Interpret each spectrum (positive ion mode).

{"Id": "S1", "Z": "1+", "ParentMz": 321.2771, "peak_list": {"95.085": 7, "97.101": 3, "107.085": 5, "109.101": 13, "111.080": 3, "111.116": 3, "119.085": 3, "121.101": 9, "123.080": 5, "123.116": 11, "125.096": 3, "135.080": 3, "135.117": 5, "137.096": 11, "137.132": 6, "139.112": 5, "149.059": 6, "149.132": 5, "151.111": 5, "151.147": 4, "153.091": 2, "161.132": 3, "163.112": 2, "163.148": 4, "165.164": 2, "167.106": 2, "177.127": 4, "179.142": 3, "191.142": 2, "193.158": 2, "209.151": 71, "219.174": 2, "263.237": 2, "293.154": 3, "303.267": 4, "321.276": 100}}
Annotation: Fragments with one fitting formula: 137.132 C10H17+, 123.116 C9H15+, 121.101 C9H13+, 109.101 C8H13+, 95.085 C7H11+. Retention time: 16.5 min.

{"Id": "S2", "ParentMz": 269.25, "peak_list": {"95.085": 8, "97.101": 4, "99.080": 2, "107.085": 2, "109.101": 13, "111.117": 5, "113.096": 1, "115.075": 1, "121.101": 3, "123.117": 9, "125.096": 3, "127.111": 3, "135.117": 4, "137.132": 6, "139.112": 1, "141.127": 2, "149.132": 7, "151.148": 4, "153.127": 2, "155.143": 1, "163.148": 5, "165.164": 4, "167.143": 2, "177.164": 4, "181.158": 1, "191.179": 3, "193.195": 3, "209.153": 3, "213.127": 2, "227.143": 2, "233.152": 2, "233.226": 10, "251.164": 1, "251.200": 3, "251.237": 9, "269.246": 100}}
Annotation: Not annotated. Retention time: 16.6 min.

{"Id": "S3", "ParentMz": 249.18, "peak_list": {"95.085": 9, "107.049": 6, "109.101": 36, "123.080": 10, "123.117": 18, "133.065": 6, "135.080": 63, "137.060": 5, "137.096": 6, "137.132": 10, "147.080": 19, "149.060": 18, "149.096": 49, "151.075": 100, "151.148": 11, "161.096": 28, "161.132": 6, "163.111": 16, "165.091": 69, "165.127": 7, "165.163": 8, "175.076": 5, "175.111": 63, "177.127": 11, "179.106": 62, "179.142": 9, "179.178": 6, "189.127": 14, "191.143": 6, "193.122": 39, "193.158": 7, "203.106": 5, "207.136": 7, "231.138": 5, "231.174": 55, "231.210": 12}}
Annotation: Fragments with one fitting formula: 151.148 C11H19+. Retention time: 16.6 min.

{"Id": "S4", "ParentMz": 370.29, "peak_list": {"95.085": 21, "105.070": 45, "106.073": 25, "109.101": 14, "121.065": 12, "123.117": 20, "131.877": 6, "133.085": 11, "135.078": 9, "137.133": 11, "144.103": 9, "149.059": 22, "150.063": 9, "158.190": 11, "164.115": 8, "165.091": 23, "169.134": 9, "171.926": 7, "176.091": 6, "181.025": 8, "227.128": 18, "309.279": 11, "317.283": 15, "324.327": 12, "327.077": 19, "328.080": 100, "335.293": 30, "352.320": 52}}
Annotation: Fragments with one fitting formula: 123.117 C9H15+, 121.065 C8H9O+, 109.101 C8H13+, 105.070 C8H9+, 95.085 C7H11+. Retention time: 16.8 min.

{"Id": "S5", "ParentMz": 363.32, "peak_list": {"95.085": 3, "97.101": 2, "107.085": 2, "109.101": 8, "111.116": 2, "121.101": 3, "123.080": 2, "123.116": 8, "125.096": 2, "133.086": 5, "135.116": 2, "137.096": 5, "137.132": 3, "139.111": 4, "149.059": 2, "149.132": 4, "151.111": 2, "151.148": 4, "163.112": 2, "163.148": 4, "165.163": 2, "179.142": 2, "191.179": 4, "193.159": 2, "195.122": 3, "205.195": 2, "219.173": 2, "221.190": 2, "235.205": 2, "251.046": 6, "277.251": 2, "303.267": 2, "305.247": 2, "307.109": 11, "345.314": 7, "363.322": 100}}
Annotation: Fragments with one fitting formula: 163.148 C12H19+, 151.148 C11H19+, 149.132 C11H17+, 123.116 C9H15+, 109.101 C8H13+. Retention time: 16.9 min.

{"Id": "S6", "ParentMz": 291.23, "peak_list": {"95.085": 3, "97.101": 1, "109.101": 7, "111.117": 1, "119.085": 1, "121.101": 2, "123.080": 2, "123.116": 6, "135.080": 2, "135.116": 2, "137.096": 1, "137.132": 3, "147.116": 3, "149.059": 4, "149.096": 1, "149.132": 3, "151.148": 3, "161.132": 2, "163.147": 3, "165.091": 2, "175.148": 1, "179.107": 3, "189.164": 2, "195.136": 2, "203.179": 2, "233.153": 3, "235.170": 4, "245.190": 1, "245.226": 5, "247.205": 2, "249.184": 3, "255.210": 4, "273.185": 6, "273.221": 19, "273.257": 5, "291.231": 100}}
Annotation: Fragments with one fitting formula: 151.148 C11H19+, 137.132 C10H17+, 123.116 C9H15+, 109.101 C8H13+, 95.085 C7H11+. Retention time: 16.9 min.

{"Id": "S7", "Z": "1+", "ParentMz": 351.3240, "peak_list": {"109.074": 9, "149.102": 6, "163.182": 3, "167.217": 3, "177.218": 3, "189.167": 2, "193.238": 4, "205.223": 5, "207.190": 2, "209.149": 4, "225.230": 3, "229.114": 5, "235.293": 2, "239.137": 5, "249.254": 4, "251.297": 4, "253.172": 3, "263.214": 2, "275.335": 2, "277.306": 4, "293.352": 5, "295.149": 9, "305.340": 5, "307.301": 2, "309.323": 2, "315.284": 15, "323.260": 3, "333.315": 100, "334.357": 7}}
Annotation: Unknown. Retention time: 17.1 min.

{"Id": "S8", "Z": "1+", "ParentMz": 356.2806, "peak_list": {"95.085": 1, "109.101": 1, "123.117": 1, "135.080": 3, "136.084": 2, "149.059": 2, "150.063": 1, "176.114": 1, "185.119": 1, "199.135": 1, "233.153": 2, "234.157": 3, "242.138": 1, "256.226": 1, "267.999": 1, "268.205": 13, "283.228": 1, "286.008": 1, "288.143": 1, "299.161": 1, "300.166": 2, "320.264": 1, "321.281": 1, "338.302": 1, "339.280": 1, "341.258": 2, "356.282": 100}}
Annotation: Fragments with one fitting formula: 123.117 C9H15+, 109.101 C8H13+, 95.085 C7H11+. Retention time: 17.2 min.

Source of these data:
Organism: Homo sapiens
MS platform: LTQ Orbitrap Velos
Preparation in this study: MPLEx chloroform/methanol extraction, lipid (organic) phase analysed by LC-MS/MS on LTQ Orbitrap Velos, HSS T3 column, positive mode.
Extract: MPLEx chloroform phase (lipids)
Time: 48 h
Method: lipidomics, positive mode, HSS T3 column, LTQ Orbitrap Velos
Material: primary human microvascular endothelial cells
Treatment: icMERS-CoV infection
Title: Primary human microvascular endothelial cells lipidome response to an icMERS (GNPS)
